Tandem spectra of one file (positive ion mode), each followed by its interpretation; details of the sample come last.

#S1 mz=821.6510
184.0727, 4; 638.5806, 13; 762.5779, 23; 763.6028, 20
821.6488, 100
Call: Probably SM 41:2;O2, C46H91N2O6P, as [M+Na]+. Estimated probability 0.90. RT = 466 s.
Peak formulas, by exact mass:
- 762.5779 = C43H82NNaO6P+ (C3H9N lost)
- 763.6028 = C44H85NaO6P+ (C2H6N2 lost)
- 821.6488 = C46H91N2NaO6P+ precursor

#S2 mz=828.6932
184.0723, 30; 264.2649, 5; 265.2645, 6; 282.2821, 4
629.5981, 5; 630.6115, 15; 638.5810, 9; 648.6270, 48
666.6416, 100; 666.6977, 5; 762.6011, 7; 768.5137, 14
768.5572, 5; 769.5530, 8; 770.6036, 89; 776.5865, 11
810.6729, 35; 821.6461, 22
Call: Probably HexCer 42:1;O3, C48H93NO9, as [M+H]+. Estimated probability 0.75. RT = 466 s.
Peak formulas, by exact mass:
- 184.0723 = C9H12O4+•
- 282.2821 = C18H36NO+
- 630.6115 = C46H78+•
- 648.6270 = C42H82NO3+
- 666.6416 = C42H84NO4+

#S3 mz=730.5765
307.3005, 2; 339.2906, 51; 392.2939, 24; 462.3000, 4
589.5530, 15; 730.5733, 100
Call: A weak lead: PE O-36:2, C41H80NO7P, [M+H]+. Estimated probability 0.55. RT = 467 s.
Peak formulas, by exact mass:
- 307.3005 = C21H39O+
- 339.2906 = C21H39O3+
- 462.3000 = C23H45NO6P+
- 730.5733 = C41H81NO7P+ precursor

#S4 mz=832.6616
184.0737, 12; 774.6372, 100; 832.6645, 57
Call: Probably HexCer 42:2;O2, C48H91NO8, as [M+Na]+. Another ion of the same compound would help confirm this. Estimated probability 0.77. RT = 470 s

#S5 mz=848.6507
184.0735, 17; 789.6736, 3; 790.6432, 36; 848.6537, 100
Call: Best ion formula, uncertain: C50H91NO7P+. A better scan would help confirm this. RT = 471 s

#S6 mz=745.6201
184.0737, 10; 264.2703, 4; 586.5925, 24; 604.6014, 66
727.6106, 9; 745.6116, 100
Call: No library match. Tentative formulas, best first: C42H86N2O6P+ 0.73. If right, neutral C42H85N2O6P, [M+H]+. If C42H86N2O6P+: fragment formulas: 727.6106 C42H84N2O5P+, 604.6014 C40H78NO2+, 586.5925 C40H76NO+, 264.2703 C18H34N+, 184.0737 C5H15NO4P+. Neutral losses: H2O to 727.6106, C2H8NO4P to 604.6014. RT = 473 s

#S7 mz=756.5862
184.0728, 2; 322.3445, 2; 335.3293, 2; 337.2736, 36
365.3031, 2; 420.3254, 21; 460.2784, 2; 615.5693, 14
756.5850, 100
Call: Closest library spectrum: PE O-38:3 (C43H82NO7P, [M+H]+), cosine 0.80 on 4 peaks; too weak to name it. Tentative formulas, best first: C41H84NNaO7P+ 0.09. Neutral losses: C2H8NO4P to 615.5693. RT = 478 s

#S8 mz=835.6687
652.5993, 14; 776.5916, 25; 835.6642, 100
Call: Lipid SM 42:2;O2 (C47H93N2O6P, [M+Na]+); chains and positions are not fixed. Estimated probability 0.95. RT = 481 s.
Peak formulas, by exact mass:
- 776.5916 = C44H84NNaO6P+ (C3H9N lost)
- 835.6642 = C47H93N2NaO6P+ precursor

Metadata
Sample origin: Homo sapiens
Sample: material: fasted plasma; clinical group: healthy control; method: positive mode QTOF
Project: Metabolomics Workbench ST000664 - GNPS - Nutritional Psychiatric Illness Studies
